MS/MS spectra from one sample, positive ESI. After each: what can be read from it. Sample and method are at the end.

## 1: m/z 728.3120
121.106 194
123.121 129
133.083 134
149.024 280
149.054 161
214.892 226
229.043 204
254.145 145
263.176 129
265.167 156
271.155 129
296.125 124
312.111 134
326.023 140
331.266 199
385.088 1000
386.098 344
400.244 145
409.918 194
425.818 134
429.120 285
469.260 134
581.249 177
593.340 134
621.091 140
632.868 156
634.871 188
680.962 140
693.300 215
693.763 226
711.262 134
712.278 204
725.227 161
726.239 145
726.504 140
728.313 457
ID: Ion formula probably C34H50NO16+. Another ion of the same compound would help confirm this. tR 272 s.

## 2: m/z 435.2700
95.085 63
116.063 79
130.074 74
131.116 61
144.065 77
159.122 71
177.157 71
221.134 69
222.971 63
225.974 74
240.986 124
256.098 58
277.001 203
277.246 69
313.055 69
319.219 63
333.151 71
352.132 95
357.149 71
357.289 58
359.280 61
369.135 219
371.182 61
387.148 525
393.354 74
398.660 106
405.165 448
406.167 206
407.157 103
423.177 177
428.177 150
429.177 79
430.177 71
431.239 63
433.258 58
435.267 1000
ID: Fragments with one fitting formula: 144.065 C6H10NO3+, 95.085 C7H11+. tR 326 s.

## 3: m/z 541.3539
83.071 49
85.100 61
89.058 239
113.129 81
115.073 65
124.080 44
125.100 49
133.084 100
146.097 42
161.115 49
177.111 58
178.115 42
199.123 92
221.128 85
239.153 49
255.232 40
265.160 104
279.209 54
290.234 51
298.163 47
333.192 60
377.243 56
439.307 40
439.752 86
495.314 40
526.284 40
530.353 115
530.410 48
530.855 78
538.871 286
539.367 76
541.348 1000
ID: Fragments with one fitting formula: 146.097 C10H12N+, 85.100 C6H13+. tR 404 s.

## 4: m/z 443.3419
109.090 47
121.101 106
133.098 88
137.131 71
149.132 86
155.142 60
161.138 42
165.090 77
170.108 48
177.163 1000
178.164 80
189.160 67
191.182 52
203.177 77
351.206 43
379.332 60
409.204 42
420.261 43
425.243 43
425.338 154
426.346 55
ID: Fragments with one fitting formula: 149.132 C11H17+, 121.101 C9H13+. tR 406 s.

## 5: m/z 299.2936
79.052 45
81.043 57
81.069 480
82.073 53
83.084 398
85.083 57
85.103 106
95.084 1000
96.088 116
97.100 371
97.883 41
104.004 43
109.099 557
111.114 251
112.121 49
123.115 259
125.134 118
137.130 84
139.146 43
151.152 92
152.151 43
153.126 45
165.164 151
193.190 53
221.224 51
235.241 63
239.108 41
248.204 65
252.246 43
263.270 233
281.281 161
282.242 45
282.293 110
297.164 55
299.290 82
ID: Ion formula probably C19H39O2+. Another ion of the same compound would help confirm this. tR 420 s.

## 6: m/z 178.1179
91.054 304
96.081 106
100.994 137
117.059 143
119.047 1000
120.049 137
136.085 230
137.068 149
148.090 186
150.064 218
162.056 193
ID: Unknown. tR 566 s.

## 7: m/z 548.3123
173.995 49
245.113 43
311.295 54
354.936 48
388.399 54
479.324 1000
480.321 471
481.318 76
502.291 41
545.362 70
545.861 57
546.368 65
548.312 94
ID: Ranked ion formulas (unconfirmed): C30H47NO6P+ 0.11. tR 587 s.

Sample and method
Organism: Homo sapiens
Instrument: maXis
Study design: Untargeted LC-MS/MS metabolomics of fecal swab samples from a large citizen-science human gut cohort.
Material: feces
Extract: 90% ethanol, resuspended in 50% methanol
Clinical group: unhealthy (not otherwise specified)
Dataset: AmericanGut3K dataset
Accession: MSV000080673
